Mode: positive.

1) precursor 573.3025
strong (>30%): 313.2713 [C19H37O3+]
medium (5-30%): 98.9873 104.1108 155.0082 173.0184 240.2323 282.2787 314.2772 317.0622 [C9H18O10P+] 401.2892 [C22H41O6+ (loss of C3H9O6P)]
weak (<5%): 294.2159 300.1137 305.2080 [C19H29O3+] 387.2021
ID: Tentatively the lipid LPI 16:0 (C25H49O12P, [M+H]+). Confidence 0.58. It comes off at 386 s.

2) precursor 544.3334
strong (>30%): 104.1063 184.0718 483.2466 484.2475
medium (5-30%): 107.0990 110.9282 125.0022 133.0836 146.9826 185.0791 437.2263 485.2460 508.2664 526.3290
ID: Best ion formula, uncertain: C28H51NO7P+. It comes off at 392 s.

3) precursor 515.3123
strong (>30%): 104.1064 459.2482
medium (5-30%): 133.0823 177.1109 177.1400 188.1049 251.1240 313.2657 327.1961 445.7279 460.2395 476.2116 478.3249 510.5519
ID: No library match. Formula candidates: C26H47N2O6S+, score 0.14. By mass alone: 104.1064 C5H14NO+. It comes off at 406 s.

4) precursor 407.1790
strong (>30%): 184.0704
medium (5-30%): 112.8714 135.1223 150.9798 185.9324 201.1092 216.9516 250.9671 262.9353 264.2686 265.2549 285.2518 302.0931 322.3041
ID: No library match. No confident formula. It comes off at 407 s.

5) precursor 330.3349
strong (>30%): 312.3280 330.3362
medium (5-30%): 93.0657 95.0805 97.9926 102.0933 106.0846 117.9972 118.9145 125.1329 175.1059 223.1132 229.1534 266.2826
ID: The ion is C20H44NO2+. Much of the strong signal is not assigned to this ion. It comes off at 408 s.

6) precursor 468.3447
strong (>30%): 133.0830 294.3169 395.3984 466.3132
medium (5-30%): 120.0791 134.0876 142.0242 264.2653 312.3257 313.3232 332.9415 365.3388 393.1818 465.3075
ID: Best ion formula, uncertain: C30H46NO3+. Much of the strong signal is not assigned to this ion. It comes off at 434 s.

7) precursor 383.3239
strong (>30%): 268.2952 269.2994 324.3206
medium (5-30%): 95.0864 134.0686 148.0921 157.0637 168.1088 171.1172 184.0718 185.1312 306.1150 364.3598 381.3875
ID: Best ion formula, uncertain: C22H43N2O3+. This scan alone may not settle the call. Much of the strong signal is not assigned to this ion. It comes off at 442 s.

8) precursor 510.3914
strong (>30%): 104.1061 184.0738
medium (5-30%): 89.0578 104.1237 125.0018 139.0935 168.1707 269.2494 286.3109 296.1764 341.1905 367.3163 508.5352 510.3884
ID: The ion is C26H57NO6P+. This scan alone may not settle the call. It comes off at 444 s.

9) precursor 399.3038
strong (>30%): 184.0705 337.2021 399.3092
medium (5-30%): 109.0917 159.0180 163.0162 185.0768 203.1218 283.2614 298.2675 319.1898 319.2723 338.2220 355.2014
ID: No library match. No confident formula. It comes off at 446 s.

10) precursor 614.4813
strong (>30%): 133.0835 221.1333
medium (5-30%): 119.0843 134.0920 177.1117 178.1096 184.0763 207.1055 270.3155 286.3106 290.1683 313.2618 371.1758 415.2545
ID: Best ion formula, uncertain: C31H68NO10+. It comes off at 450 s.

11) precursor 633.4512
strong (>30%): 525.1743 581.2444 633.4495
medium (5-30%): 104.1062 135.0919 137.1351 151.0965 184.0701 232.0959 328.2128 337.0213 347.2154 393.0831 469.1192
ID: Best ion formula, uncertain: C32H66NaO10+. Another ion of the same compound would help confirm this. Much of the strong signal is not assigned to this ion. It comes off at 473 s.

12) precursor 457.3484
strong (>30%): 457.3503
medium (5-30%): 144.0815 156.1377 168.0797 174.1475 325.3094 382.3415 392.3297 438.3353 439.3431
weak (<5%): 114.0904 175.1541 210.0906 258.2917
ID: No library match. No confident formula. Neutral losses: C5H8O4 to 325.3094. It comes off at 480 s.

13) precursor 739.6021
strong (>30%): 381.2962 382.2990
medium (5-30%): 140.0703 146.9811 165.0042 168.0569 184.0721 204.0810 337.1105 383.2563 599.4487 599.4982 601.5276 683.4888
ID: Best ion formula, uncertain: C42H84NaO8+. This scan alone may not settle the call. It comes off at 511 s.

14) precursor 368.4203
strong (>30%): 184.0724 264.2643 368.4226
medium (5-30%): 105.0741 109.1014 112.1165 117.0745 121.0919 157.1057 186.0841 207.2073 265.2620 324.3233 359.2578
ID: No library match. No confident formula. By mass alone: 109.1014 C8H13+. It comes off at 539 s.

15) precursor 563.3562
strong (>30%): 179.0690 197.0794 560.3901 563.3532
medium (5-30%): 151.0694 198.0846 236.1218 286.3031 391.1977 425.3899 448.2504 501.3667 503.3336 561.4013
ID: Best ion formula, uncertain: C30H52NaO8+. This scan alone may not settle the call. It comes off at 550 s.

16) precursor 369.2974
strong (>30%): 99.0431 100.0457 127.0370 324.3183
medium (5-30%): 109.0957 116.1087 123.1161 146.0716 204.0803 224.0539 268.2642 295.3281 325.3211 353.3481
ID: Best ion formula, uncertain: C22H41O4+. Much of the strong signal is not assigned to this ion. It comes off at 564 s.

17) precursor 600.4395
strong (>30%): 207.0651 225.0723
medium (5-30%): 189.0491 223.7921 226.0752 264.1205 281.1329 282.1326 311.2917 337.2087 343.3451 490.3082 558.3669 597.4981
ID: Best ion formula, uncertain: C33H62NO8+. This scan alone may not settle the call. Much of the strong signal is not assigned to this ion. It comes off at 583 s.

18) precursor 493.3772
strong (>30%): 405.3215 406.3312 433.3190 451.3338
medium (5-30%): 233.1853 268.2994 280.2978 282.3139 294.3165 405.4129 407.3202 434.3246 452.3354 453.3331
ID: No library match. No confident formula. Neutral losses: C3H6 to 451.3338. It comes off at 585 s.

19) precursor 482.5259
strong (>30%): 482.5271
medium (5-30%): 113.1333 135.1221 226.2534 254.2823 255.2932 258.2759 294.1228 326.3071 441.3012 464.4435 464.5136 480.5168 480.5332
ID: The ion is C32H68NO+. This scan alone may not settle the call. It comes off at 588 s.

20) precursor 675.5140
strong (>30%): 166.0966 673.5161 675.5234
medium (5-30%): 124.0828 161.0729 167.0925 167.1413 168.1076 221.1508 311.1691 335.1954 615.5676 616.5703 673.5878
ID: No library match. No confident formula. It comes off at 600 s.

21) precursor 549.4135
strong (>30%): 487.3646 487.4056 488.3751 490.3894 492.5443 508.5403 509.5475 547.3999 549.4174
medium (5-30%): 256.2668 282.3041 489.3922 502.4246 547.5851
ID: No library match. No confident formula. Neutral losses: C2H4O2 to 489.3922. It comes off at 607 s.

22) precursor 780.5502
strong (>30%): 184.0725 597.4839 721.4698 780.5500 [C44H79NO8P+ precursor]
medium (5-30%): 125.0661 146.9797 256.1078 [C12H19NO3P+] 272.1548 522.6004 523.7162 598.4794 722.4836 [C41H71O8P+•] 777.5364 778.4668
ID: Likely the lipid PC 36:5 (C44H78NO8P, [M+H]+). Confidence 0.75. It comes off at 619 s.

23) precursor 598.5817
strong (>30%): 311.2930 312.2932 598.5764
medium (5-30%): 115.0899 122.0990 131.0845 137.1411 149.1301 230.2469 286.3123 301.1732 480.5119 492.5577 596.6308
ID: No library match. No confident formula. By mass alone: 131.0845 C10H11+. It comes off at 639 s.

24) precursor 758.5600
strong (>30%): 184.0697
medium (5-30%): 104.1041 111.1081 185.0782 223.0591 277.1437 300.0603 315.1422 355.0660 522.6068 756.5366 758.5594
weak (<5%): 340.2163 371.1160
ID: Best ion formula, uncertain: C42H81NO8P+. It comes off at 643 s.

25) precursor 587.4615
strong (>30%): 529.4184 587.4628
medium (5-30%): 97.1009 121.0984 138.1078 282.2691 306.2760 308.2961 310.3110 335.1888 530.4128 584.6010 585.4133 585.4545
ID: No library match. No confident formula. By mass alone: 97.1009 C7H13+. It comes off at 644 s.

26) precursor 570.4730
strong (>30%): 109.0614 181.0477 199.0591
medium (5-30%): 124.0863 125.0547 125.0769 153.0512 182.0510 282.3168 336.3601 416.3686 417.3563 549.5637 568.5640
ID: Best ion formula, uncertain: C33H64NO6+. This scan alone may not settle the call. It comes off at 644 s.

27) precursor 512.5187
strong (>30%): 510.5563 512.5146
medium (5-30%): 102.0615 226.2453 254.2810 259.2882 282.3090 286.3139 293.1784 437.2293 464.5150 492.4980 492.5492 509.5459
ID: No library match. No confident formula. Neutral losses: CH4S to 464.5150. It comes off at 666 s.

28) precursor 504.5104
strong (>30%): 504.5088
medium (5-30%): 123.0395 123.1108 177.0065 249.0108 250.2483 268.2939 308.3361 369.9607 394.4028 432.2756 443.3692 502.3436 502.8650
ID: Best ion formula, uncertain: C32H67NNaO+. Another ion of the same compound would help confirm this. It comes off at 667 s.

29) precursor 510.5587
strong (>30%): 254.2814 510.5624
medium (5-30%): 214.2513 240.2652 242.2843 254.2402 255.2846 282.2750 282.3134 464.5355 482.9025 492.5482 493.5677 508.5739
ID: Best ion formula, uncertain: C34H72NO+. Much of the strong signal is not assigned to this ion. It comes off at 675 s.

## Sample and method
Organism listed for the study: Homo sapiens
Instrument: maXis
Study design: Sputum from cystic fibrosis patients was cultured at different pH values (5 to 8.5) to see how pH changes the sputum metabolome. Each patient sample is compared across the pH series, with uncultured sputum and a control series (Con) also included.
Dose: pH 6.5
Dataset: WinCF pH Experiment Dec 2015
MassIVE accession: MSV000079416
